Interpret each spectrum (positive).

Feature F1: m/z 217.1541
84.0562|65;84.0788|118;84.1108|72;85.0837|66;86.0993|79;98.0965|72 C6H12N+;100.0785|113;104.0611|103 C8H8+•;106.0669|67;110.0738|64;112.1129|999 C7H14N+;113.1169|87;115.0083|66;115.0532|60 C9H7+;115.9405|80;115.9653|61;116.1061|62 C6H14NO+;124.0744|70;126.0933|230;126.1312|57;127.0938|89;130.0861|71 C6H12NO2+;132.0445|94;133.0662|90;134.0920|63;140.1135|64;149.1101|60;158.1129|90;159.0382|78;172.1020|61;172.1328|485 C9H18NO2+;175.0594|70;179.9654|56;181.8596|57;198.0749|76;200.8538|56
Result: Best ion formula, uncertain: C10H21N2O3+. Class: Carboxylic acids and derivatives. tR 0.4 min.

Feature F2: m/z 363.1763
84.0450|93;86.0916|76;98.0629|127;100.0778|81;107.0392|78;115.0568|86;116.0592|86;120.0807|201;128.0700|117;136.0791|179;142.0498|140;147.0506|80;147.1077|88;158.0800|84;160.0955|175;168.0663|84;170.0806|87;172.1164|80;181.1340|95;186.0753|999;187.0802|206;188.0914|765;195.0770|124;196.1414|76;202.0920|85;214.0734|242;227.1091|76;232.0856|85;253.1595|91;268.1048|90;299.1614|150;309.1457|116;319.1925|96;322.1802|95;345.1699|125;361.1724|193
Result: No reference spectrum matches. No formula scored well. Neutral losses: 3 H2O to 309.1457, CH2O2 + H2O to 299.1614. Fragments with one fitting formula: 142.0498 C6H8NO3+, 120.0807 C8H10N+, 84.0450 C4H6NO+. tR 2.3 min.

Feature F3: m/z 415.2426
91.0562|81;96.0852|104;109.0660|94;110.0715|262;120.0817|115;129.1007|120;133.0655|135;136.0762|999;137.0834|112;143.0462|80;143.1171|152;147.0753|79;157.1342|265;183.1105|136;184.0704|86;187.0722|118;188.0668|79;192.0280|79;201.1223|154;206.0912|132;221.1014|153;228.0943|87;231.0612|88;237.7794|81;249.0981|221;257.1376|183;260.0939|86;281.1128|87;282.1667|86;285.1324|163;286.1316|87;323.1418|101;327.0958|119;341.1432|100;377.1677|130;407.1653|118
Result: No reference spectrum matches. No formula scored well. Fragments with one fitting formula: 136.0762 C8H10NO+, 110.0715 C5H8N3+. tR 2.7 min.

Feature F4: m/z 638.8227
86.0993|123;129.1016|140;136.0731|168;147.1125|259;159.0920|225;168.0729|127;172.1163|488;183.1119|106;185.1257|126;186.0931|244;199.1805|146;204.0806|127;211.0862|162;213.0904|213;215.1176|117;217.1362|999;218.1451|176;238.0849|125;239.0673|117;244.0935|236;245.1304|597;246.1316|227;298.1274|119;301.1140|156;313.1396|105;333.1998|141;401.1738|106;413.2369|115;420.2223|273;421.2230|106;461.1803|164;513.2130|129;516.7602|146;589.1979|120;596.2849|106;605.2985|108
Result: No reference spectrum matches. No formula scored well. Fragments with one fitting formula: 159.0920 C10H11N2+, 147.1125 C6H15N2O2+. tR 3.3 min.

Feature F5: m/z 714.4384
116.0664|125;120.0799|118 C8H10N+;131.1154|150;183.1011|359 C10H15O3+;199.0697|132 C6H9N5O3+•;199.1795|999;213.1274|110 C15H17O+;215.1387|180 C10H19N2O3+;225.1193|190 C6H17N4O5+;227.1736|788;229.1190|256;230.0771|110 C8H12N3O5+;230.1158|106 C12H14N4O+•;240.0963|104 C8H12N6O3+•;242.1514|529;258.1105|104 C11H12N7O+;305.1060|187;331.1295|104;340.2584|336 C18H34N3O3+;353.0967|113;355.2290|189 C12H31N6O6+;357.1753|497 C14H29O10+;358.1591|170 C27H20N+;359.1166|252;371.1886|363 C11H27N6O8+;375.1901|300;392.1401|146;468.3248|216;469.3214|148;471.2449|136 C21H35N4O8+;472.2063|172 C21H32N2O10+•;488.2743|154 C23H40N2O9+•;597.3667|133;598.3543|124 C27H48N7O8+;669.2956|138;714.4402|215 C33H60N7O10+ (precursor)
Result: Best ion formula, uncertain: C33H60N7O10+. tR 3.7 min.
Candidates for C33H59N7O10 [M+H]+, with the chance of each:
  7% CCC(C)C(NC(=O)C(CC(C)C)NC(=O)C(CC(N)=O)NC(=O)C(N)CCC(=O)O)C(=O)NC(C(=O)NC(CC(C)C)C(=O)O)C(C)CC
  5% CCC(C)C(N)C(=O)NC(C(=O)NC(CCC(N)=O)C(=O)NC(CC(C)C)C(=O)NC(CC(=O)O)C(=O)NC(C(=O)O)C(C)CC)C(C)CC (in silico)
  88% something else

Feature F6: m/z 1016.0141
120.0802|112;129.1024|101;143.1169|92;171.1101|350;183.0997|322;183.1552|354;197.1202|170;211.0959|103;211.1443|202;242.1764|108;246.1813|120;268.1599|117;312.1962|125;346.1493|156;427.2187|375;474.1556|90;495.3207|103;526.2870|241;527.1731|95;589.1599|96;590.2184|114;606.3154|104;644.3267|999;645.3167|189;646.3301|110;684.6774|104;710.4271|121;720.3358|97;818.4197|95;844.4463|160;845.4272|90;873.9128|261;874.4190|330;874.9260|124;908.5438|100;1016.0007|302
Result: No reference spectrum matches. No formula scored well. Fragments with one fitting formula: 129.1024 C6H13N2O+, 120.0802 C8H10N+. tR 4.3 min.

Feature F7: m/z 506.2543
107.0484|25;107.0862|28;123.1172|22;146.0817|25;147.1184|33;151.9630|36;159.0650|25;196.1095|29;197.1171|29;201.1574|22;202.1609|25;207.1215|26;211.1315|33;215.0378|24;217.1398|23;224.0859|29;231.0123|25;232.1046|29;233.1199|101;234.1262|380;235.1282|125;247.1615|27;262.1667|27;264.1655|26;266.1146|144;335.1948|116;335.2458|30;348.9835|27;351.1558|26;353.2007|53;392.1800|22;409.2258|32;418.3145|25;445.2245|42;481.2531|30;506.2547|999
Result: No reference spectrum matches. No formula scored well. Fragments with one fitting formula: 146.0817 C6H12NO3+, 123.1172 C9H15+. tR 5.1 min.

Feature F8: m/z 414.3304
81.0764|76;84.0803|143 C5H10N+;109.1050|53;116.0695|51;117.0686|60;119.0859|83 C9H11+;129.1012|79 C6H13N2O+;131.0831|50;134.1042|55;136.0634|61;137.1311|48;149.8671|52;158.9908|57;159.1164|73 C12H15+;161.1328|50 C12H17+;163.1502|47;167.0191|83;177.0112|47;182.0973|78 C13H12N+;183.1014|999 C10H15O3+;184.1067|344;190.1682|63;197.1224|65;209.0834|48;211.1357|54;211.2042|75;213.1585|48;245.0710|59;250.2114|50;274.1933|48;292.9150|55;292.9516|69;293.0738|55;330.1946|78;343.9245|48;396.3100|58
Result: C22H44N3O4+; most likely C22H43N3O4 as [M+H]+. No structure assigned. Class: Carboxylic acids and derivatives. This scan alone may not settle the call. tR 5.5 min.
Candidates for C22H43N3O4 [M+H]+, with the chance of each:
  6% CCCCCCCCCCCCCC(=O)NCCCCC(NC(=O)CN)C(=O)O (in silico)
  5% CCCCCCCCCCCCCC(=O)NCC(=O)NC(CCCCN)C(=O)O (in silico)
  89% something else

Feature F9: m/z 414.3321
85.1022|74;95.0907|104;109.1017|142 C8H13+;113.0711|373 C5H9N2O+;113.1030|50;114.0543|95 C5H8NO2+;115.0857|60 C5H11N2O+;115.1040|51;116.0703|114 C5H10NO2+;118.0811|83;121.0684|54;121.1060|52;123.1154|54;131.0853|80 C10H11+;133.1141|63;147.1187|111;155.0856|49 C12H11+;159.0754|999 C6H11N2O3+;159.1210|51;171.1166|59 C13H15+;182.0793|57;197.1174|157 C11H17O3+;204.1086|51;239.2353|115;256.2622|80;257.2707|50;285.1107|52;285.2162|56 C15H29N2O3+;323.2382|58;337.1673|75;348.1760|53;353.1760|51;356.2167|58;369.1949|94;397.3067|95 C22H41N2O4+;412.3647|51
Result: C22H44N3O4+; most likely C22H43N3O4 as [M+H]+. No structure assigned. Class: Carboxylic acids and derivatives. tR 6.8 min.

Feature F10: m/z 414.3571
86.0973|368 C5H12N+;87.1010|43;95.0866|46;97.1015|43 C7H13+;109.1017|35;119.0847|33;121.0990|103;132.1027|999 C6H14NO2+;133.1044|60;135.1198|55;145.1068|41;151.1462|33;159.1186|49;161.1357|32;248.2411|39;265.2516|66 C18H33O+;303.2471|33
Result: Composition C24H48NO4+; not identified further. This scan alone may not settle the call. tR 7.2 min.

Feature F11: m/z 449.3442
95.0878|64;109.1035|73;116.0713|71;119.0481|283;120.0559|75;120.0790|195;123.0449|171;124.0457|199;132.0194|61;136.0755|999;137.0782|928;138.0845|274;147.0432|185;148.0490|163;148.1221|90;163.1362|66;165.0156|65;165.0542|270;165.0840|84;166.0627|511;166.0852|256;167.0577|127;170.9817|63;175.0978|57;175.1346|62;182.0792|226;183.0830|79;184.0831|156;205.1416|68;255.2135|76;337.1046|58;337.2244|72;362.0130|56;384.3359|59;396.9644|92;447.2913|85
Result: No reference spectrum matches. No formula scored well. Fragments with one fitting formula: 136.0755 C8H10NO+, 120.0559 C6H6N3+. tR 7.2 min.

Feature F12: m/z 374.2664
91.0545|257 C7H7+;95.0873|140;103.0543|74 C8H7+;105.0701|76 C8H9+;107.0825|99;109.0997|147;119.0857|271 C9H11+;121.1040|133;123.1179|80;128.0648|132;129.0679|133;131.0895|73;133.1015|163 C10H13+;141.0718|75;143.0838|209;145.1026|140;147.1154|214;149.0940|93 C8H14NaO+;157.1021|227 C12H13+;159.1145|165;171.1178|300;175.1179|90;175.1480|322 C13H19+;185.1323|165 C14H17+;187.1448|85;189.1583|148;191.1766|75;199.1472|121 C15H19+;201.1626|104;203.1808|212;213.1634|145;259.2354|91;269.2323|211;287.1192|78;287.2365|166 C20H31O+;374.2663|999 C21H37NNaO3+ (precursor)
Result: Likely the lipid FA 18:2 amide of alanine (C21H37NO3, [M+Na]+). Another ion of the same compound would help confirm this. tR 7.3 min.

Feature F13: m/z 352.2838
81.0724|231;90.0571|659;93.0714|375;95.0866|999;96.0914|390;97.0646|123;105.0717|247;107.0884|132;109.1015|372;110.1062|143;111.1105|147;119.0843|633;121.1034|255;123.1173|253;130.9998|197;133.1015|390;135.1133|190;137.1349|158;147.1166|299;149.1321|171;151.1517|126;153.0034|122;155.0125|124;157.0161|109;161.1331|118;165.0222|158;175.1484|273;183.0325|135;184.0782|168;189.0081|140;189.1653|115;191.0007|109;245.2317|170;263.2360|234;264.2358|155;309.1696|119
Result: Composition C21H38NO3+; not identified further. tR 7.3 min.

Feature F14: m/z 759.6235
107.0858|32;118.0860|456 C5H12NO2+;119.0915|33;120.0809|84 C8H10N+;166.0859|133 C9H12NO2+;184.0722|97;197.1192|47;211.1342|33;263.2349|57;334.3066|118;376.2784|133;377.2874|137;378.2886|39;380.3140|96;381.3232|56;390.2966|999;391.3005|240;392.2994|60;402.2977|722;403.2991|709 C29H39O+;404.3051|184;405.2990|35;424.2855|41;434.2688|32
Result: Best ion formula, uncertain: C46H83N2O6+. tR 7.7 min.

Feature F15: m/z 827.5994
104.0524|123 C4H10NS+;133.0320|147 C5H9O2S+;150.0581|999 C5H12NO2S+;151.0636|60;265.2509|41;366.3005|230 C22H40NO3+;367.3108|50 C25H39N2+;368.2982|58 C22H42NOS+;414.3000|268 C26H40NO3+;415.3016|61;416.3022|41;650.6380|39
Result: A weak lead: FA 18:1 amide of methionine, C23H43NO3S, [2M+H]+. Another ion of the same compound would help confirm this. tR 8.0 min.

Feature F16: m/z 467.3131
95.0883|52;98.9849|447 H4O4P+;99.0119|48;109.1074|37;121.0969|44;127.0169|150;145.9686|42;155.0110|274 C3H8O5P+;155.1335|36;156.0065|79;156.0301|44;156.1382|51;162.0551|47;182.9669|51;183.0408|500 C5H12O5P+;183.1063|39;184.0453|41;189.1094|44;201.0556|94;201.8669|36;205.8680|37;215.1986|43;223.0462|42;234.0405|61;270.8652|42;271.1810|46;319.1507|39;341.3026|999;342.3060|195;390.1887|45;391.2018|42;393.1317|53;394.7801|38;465.4257|56
Result: C23H48O7P+; most likely C23H47O7P as [M+H]+. No structure assigned. This scan alone may not settle the call. tR 8.8 min.
Candidates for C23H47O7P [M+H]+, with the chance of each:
  13% CCCCCCCCCCCCCCCCCC(=O)OCC(O)COP(=O)(O)OCC (in silico)
  87% something else

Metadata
Species: Mus musculus
Instrument: impact
Study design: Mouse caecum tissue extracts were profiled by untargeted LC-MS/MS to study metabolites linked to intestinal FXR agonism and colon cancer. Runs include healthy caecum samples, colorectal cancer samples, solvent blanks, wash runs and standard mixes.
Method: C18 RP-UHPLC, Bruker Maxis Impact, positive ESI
Extract: methanol-water (1:1)
Health: healthy
Material: caecum tissue
Project: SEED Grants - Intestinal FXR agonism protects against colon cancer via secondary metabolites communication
Keywords: SEED Grants, Mouse, GNPS, Metabolomics
